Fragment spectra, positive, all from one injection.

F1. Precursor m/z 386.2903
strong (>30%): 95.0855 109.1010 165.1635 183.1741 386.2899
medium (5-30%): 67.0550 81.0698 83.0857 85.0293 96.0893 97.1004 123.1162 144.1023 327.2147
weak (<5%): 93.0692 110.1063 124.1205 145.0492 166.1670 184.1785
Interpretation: Ion C21H40NO5+, likely [M+H]+ of C21H39NO5; structure open. Confidence 0.85. RT 5.5 min.
Assigned peaks: m/z 386.2899 C21H40NO5+ (precursor) | m/z 183.1741 C12H23O+ | m/z 165.1635 C12H21+ | m/z 145.0492 C6H9O4+ | m/z 144.1023 C7H14NO2+ | m/z 123.1162 C9H15+ | m/z 109.1010 C8H13+ | m/z 97.1004 C7H13+ | m/z 95.0855 C7H11+ | m/z 93.0692 C7H9+ | m/z 85.0293 C4H5O2+ | m/z 83.0857 C6H11+ | m/z 81.0698 C6H9+ | m/z 67.0550 C5H7+

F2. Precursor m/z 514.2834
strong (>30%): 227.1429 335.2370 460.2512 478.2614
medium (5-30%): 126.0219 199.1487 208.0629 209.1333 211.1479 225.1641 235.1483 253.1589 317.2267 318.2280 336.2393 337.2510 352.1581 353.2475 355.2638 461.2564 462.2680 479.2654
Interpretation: [M+H]+ of C26H43NO7S; best candidate, uncertain: 7-oxo-taurodeoxycholate, CC(CCC(=O)NCCS(=O)(=O)O)C1CCC2C3C(=O)CC4CC(O)CCC4(C)C3CC(O)C12C. Likely class: Steroids and steroid derivatives. Confidence 0.51. RT 4.6 min.
Chance of each structure for C26H43NO7S [M+H]+: 7-oxo-taurodeoxycholate, CC(CCC(=O)NCCS(=O)(=O)O)C1CCC2C3C(=O)CC4CC(O)CCC4(C)C3CC(O)C12C: 0.51 | other: 0.49
Assigned peaks: m/z 478.2614 C26H40NO5S+ (loss of 2 H2O) | m/z 460.2512 C26H38NO4S+ (loss of 3 H2O) | m/z 355.2638 C24H35O2+ | m/z 353.2475 C24H33O2+ | m/z 352.1581 C18H26NO4S+ | m/z 335.2370 C24H31O+ | m/z 317.2267 C24H29+ | m/z 253.1589 C18H21O+ | m/z 235.1483 C18H19+ | m/z 227.1429 C16H19O+ | m/z 225.1641 C17H21+ | m/z 211.1479 C16H19+ | m/z 209.1333 C16H17+ | m/z 208.0629 C7H14NO4S+ | m/z 199.1487 C15H19+ | m/z 126.0219 C2H8NO3S+

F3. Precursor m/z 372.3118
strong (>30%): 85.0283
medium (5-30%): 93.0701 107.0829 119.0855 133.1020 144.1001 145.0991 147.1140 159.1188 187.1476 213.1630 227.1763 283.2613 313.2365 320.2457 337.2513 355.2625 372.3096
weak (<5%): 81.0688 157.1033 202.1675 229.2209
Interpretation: Tentative composition C21H42NO4+. Likely class: Fatty Acyls. Confidence 0.74. RT 6.2 min.
Assigned peaks: m/z 372.3096 C21H42NO4+ (precursor) | m/z 313.2365 C18H33O4+ (loss of C3H9N) | m/z 187.1476 C14H19+ | m/z 133.1020 C10H13+ | m/z 119.0855 C9H11+ | m/z 93.0701 C7H9+ | m/z 85.0283 C4H5O2+

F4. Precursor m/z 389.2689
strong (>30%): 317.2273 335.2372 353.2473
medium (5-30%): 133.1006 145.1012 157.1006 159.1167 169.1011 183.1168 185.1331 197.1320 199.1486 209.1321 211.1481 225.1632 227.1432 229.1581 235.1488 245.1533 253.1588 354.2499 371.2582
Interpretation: [M+H-H2O]+ of C24H38O5, probably 7-Ketodeoxycholic acid, CC(CCC(=O)O)C1CCC2C3C(=O)CC4CC(O)CCC4(C)C3CC(O)C12C. Likely class: Steroids and steroid derivatives. Confidence 0.74. RT 5.1 min.
Chance of each structure: 7-Ketodeoxycholic acid, CC(CCC(=O)O)C1CCC2C3C(=O)CC4CC(O)CCC4(C)C3CC(O)C12C as [M+H-H2O]+: 0.74 | 9(11),(5beta)-Cholenic acid-3alpha-ol-12-one, CC(CCC(=O)O)C1CCC2C3CCC4CC(O)CCC4(C)C3=CC(=O)C12C as [M+H]+: 0.04 | other: 0.22
Assigned peaks: m/z 371.2582 C24H35O3+ (loss of H2O) | m/z 353.2473 C24H33O2+ (loss of 2 H2O) | m/z 335.2372 C24H31O+ (loss of 3 H2O) | m/z 317.2273 C24H29+ (loss of H8O4) | m/z 245.1533 C16H21O2+ | m/z 229.1581 C16H21O+ | m/z 227.1432 C16H19O+ | m/z 225.1632 C17H21+ | m/z 211.1481 C16H19+ | m/z 209.1321 C16H17+ | m/z 199.1486 C15H19+ | m/z 197.1320 C15H17+ | m/z 185.1331 C14H17+ | m/z 183.1168 C14H15+ | m/z 169.1011 C13H13+ | m/z 159.1167 C12H15+ | m/z 157.1006 C12H13+ | m/z 145.1012 C11H13+ | m/z 133.1006 C10H13+

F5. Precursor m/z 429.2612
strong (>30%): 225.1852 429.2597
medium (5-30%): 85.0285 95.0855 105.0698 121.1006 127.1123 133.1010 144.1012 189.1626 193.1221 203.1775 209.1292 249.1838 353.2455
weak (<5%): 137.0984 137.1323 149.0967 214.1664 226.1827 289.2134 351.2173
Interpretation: Tentative composition C24H38NaO5+. Confidence 0.54. RT 5.1 min.
Assigned peaks: m/z 429.2597 C24H38NaO5+ (precursor) | m/z 353.2455 C22H34NaO2+ (loss of C2H4O3) | m/z 351.2173 C20H31O5+ (loss of C4H7Na) | m/z 289.2134 C17H30NaO2+ | m/z 225.1852 C14H25O2+ | m/z 193.1221 C12H17O2+ | m/z 149.0967 C10H13O+ | m/z 137.1323 C10H17+ | m/z 133.1010 C10H13+ | m/z 127.1123 C8H15O+ | m/z 121.1006 C9H13+ | m/z 105.0698 C8H9+ | m/z 95.0855 C7H11+ | m/z 85.0285 C4H5O2+

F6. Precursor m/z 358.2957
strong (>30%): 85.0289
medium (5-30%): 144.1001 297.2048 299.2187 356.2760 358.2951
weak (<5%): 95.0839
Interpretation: Composition C20H40NO4+; not identified further. Likely class: Fatty Acyls. A better scan would help confirm this. Confidence 0.95. RT 5.8 min.
Assigned peaks: m/z 358.2951 C20H40NO4+ (precursor) | m/z 85.0289 C4H5O2+

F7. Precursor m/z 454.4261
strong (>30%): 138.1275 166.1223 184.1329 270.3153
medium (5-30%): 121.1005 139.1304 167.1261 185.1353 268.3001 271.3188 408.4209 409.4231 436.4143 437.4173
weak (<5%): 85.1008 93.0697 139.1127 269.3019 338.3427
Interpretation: Tentatively 10-(octadecylamino)-10-oxodecanoic acid, CCCCCCCCCCCCCCCCCCNC(=O)CCCCCCCCC(=O)O or a related isomer (C28H55NO3, [M+H]+). Likely class: Fatty Acyls. Confidence 0.69. RT 9.3 min.
Chance of each structure for C28H55NO3 [M+H]+: 10-(octadecylamino)-10-oxodecanoic acid, CCCCCCCCCCCCCCCCCCNC(=O)CCCCCCCCC(=O)O: 0.69 | other: 0.31
Assigned peaks: m/z 436.4143 C28H54NO2+ (loss of H2O) | m/z 408.4209 C27H54NO+ (loss of CH2O2) | m/z 270.3153 C18H40N+ | m/z 268.3001 C18H38N+ | m/z 184.1329 C10H18NO2+ | m/z 166.1223 C10H16NO+ | m/z 138.1275 C9H16N+ | m/z 121.1005 C9H13+

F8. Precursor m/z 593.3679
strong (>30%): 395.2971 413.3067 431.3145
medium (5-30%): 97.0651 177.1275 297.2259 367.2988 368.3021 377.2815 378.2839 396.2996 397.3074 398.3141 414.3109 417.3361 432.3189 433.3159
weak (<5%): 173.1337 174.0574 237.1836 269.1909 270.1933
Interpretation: Ion C33H53O9+, likely [M+H]+ of C33H52O9; structure open. RT 5.8 min.

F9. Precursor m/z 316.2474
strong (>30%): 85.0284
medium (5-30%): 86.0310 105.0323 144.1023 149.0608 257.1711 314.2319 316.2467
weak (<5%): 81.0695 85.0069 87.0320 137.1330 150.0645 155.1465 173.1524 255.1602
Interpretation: Composition C17H34NO4+; not identified further. Likely class: Fatty Acyls. A better scan would help confirm this. Confidence 0.95. RT 4.8 min.
Assigned peaks: m/z 316.2467 C17H34NO4+ (precursor) | m/z 144.1023 C7H14NO2+ | m/z 137.1330 C10H17+ | m/z 85.0284 C4H5O2+ | m/z 81.0695 C6H9+

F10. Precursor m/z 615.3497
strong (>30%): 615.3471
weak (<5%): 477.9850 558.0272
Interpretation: Tentative composition C33H52NaO9+. A better scan would help confirm this. RT 5.9 min.

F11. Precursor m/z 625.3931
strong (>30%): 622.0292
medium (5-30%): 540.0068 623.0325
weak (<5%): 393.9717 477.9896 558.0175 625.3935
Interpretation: Tentative composition C34H57O10+. This spectrum alone may not be enough to confirm it. Much of the strong signal is not assigned to this ion. RT 6.9 min.

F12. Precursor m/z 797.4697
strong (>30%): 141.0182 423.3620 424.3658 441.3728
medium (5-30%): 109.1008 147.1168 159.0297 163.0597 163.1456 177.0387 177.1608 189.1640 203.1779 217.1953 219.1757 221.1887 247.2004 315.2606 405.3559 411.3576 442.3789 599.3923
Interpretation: Tentatively Soyasaponin III, CC1(C)CC(O)C2(C)CCC3(C)C(=CCC4C5(C)CCC(OC6OC(C(=O)O)C(O)C(O)C6OC6OC(CO)C(O)C(O)C6O)C(C)(CO)C5CCC43C)C2C1 or a related isomer (C42H68O14, [M+H]+). Likely class: Prenol lipids. Confidence 0.67. RT 5.6 min.
Chance of each structure for C42H68O14 [M+H]+: Soyasaponin III, CC1(C)CC(O)C2(C)CCC3(C)C(=CCC4C5(C)CCC(OC6OC(C(=O)O)C(O)C(O)C6OC6OC(CO)C(O)C(O)C6O)C(C)(CO)C5CCC43C)C2C1: 0.67 | CC1(C)CC2C3=CCC4C5(C)CCC(OC6OC(C(=O)O)C(O)C(O)C6OC6OC(CO)C(O)C(O)C6O)C(C)(CO)C5CCC4(C)C3(C)CCC2(C)CC1O: 0.07 | other: 0.26
Assigned peaks: m/z 599.3923 C36H55O7+ | m/z 441.3728 C30H49O2+ | m/z 423.3620 C30H47O+ | m/z 217.1953 C16H25+ | m/z 189.1640 C14H21+ | m/z 177.0387 C6H9O6+ | m/z 163.0597 C6H11O5+ | m/z 159.0297 C6H7O5+ | m/z 147.1168 C11H15+ | m/z 141.0182 C6H5O4+ | m/z 109.1008 C8H13+

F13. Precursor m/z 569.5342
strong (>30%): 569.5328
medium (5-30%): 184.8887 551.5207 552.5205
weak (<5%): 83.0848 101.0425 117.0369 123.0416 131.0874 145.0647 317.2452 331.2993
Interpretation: Likely inorganic or metal-containing ion. A better scan would help confirm this. Confidence 0.78. RT 8.5 min.

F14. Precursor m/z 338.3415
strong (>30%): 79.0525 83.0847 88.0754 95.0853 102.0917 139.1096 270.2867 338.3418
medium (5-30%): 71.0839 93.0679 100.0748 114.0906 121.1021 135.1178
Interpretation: Ion C22H44NO+, likely [M+H]+ of C22H43NO; structure open. Confidence 0.80. RT 9.9 min.
Assigned peaks: m/z 338.3418 C22H44NO+ (precursor) | m/z 135.1178 C10H15+ | m/z 121.1021 C9H13+ | m/z 114.0906 C6H12NO+ | m/z 102.0917 C5H12NO+ | m/z 100.0748 C5H10NO+ | m/z 95.0853 C7H11+ | m/z 88.0754 C4H10NO+ | m/z 83.0847 C6H11+

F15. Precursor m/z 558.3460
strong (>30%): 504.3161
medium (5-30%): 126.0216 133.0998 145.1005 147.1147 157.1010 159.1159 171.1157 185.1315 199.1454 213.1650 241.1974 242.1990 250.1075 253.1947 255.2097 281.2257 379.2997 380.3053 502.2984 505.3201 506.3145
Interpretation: Ion C29H52NO7S+, likely [M+H]+ of C29H51NO7S; structure open. RT 5.3 min.

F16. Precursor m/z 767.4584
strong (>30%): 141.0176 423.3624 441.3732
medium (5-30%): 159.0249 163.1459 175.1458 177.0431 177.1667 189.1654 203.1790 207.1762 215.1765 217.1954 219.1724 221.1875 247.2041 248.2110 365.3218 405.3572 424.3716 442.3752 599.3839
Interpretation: Tentative composition C41H67O13+. Another ion of the same compound would help confirm this. Confidence 0.87. RT 5.6 min.
Assigned peaks: m/z 441.3732 C30H49O2+ | m/z 423.3624 C30H47O+ | m/z 405.3572 C23H49O5+ | m/z 217.1954 C16H25+ | m/z 203.1790 C15H23+ | m/z 141.0176 C6H5O4+

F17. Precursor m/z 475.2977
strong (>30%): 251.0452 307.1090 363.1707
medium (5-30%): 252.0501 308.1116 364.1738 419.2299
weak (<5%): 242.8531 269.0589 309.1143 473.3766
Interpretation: Tentative composition C28H44O4P+. This spectrum alone may not be enough to confirm it. RT 8.5 min.

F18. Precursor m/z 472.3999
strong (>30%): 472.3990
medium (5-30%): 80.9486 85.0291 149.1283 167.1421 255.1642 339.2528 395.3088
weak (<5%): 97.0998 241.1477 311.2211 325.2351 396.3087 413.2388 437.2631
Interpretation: Tentative composition C27H54NO5+. RT 6.1 min.

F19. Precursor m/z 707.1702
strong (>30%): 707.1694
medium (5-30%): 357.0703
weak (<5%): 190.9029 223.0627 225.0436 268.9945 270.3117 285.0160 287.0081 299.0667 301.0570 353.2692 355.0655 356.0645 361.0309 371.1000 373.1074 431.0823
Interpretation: Likely siloxane background ion. A better scan would help confirm this. Confidence 0.88. RT 9.6 min.

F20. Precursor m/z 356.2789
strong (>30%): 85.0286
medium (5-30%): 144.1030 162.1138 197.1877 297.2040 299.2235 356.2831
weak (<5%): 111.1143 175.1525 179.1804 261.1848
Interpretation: Tentative composition C20H38NO4+. A better scan would help confirm this. Confidence 0.53. RT 5.7 min.
Assigned peaks: m/z 356.2831 C20H38NO4+ (precursor) | m/z 261.1848 C17H25O2+ (loss of C3H13NO2) | m/z 85.0286 C4H5O2+

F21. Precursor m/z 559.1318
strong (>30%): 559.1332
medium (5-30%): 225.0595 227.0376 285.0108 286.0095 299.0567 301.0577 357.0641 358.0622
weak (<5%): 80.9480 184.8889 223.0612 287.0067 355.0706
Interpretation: Likely siloxane background ion. Confidence 0.95. RT 8.5 min.

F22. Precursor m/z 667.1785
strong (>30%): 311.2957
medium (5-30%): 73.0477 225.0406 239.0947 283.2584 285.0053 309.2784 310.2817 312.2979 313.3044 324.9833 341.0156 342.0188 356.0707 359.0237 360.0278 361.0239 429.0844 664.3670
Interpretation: Likely siloxane background ion. A better scan would help confirm this. Confidence 0.93. RT 9.6 min.

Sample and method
Species: Acinonyx jubatus
Mass spectrometer: maXis
Sample metadata: treatment: beef-only diet; extract: 50% methanol; method: C18 UHPLC, maXis Q-TOF, positive mode; material: feces
Study: SEED - Cheetah diet / livers necrosis study - Ion Identity Networking
Accession: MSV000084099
